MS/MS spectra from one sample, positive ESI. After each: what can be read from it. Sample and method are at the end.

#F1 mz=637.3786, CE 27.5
57.0343  19 <C3H5O+>
57.0708  27 <C4H9+>
61.0293  55 <C2H5O2+>
67.0550  10 <C5H7+>
69.0343  24 <C4H5O+>
71.0863  22 <C5H11+>
73.0292  19 <C3H5O2+>
81.0342  16 <C5H5O+>
81.0705  12 <C6H9+>
83.0862  9 <C6H11+>
85.0290  68 <C4H5O2+>
85.1018  11 <C6H13+>
91.0395  35 <C3H7O3+>
95.0860  17 <C7H11+>
97.0289  57 <C5H5O2+>
109.0288  12 <C6H5O2+>
127.0391  26 <C6H7O3+>
145.0496  13 <C6H9O4+>
183.0651  13 <C9H11O4+>
239.2366  21 <C16H31O+>
313.2735  100 <C19H37O3+>
457.3161  11 <C25H45O7+>
Call: Best ion formula, uncertain: C31H57O13+.

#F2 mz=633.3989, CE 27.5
81.0705  20 <C6H9+>
85.0290  16 <C4H5O2+>
93.0703  21 <C7H9+>
95.0860  49 <C7H11+>
105.0702  15 <C8H9+>
107.0859  34 <C8H11+>
109.1015  29 <C8H13+>
119.0857  31 <C9H11+>
121.1013  34 <C9H13+>
123.1169  11 <C9H15+>
133.1012  25 <C10H13+>
135.1167  28 <C10H15+>
147.1167  20 <C11H15+>
149.1324  13 <C11H17+>
161.1324  11 <C12H17+>
163.1480  16 <C12H19+>
189.1636  36 <C14H21+>
191.1793  100 <C14H23+>
203.1794  60 <C15H23+>
205.1949  12 <C15H25+>
249.1848  15 <C16H25O2+>
439.3566  26 <C30H47O2+>
Call: [M+H]+ of C36H56O9; a weak lead is Calenduloside E, CC1(C)CCC2(C(=O)O)CCC3(C)C(=CCC4C5(C)CCC(OC6OC(C(=O)O)C(O)C(O)C6O)C(C)(C)C5CCC43C)C2C1 or something close to it.
Possible structures for C36H56O9 [M+H]+ (probability): Calenduloside E, CC1(C)CCC2(C(=O)O)CCC3(C)C(=CCC4C5(C)CCC(OC6OC(C(=O)O)C(O)C(O)C6O)C(C)(C)C5CCC43C)C2C1 0.59 | CC1CCC2(C(=O)O)CCC3(C)C(=CCC4C5(C)CCC(OC(=O)C(O)C(O)C(O)C(O)C=O)C(C)(C)C5CCC43C)C2C1C 0.17 | other 0.24

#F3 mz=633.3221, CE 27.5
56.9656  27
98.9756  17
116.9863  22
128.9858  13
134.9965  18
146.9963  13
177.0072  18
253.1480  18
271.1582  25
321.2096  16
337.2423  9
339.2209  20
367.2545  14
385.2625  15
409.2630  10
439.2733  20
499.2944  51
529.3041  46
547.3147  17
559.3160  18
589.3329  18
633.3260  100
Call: Losses from the precursor: CO2 to 589.3329. No confident formula. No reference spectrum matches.

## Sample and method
Source given for the study: Sesbania cannabina
Instrument: Q Exactive
Study: Reference metabolome of Sesbania cannabina, several tissues, redundant spectra removed
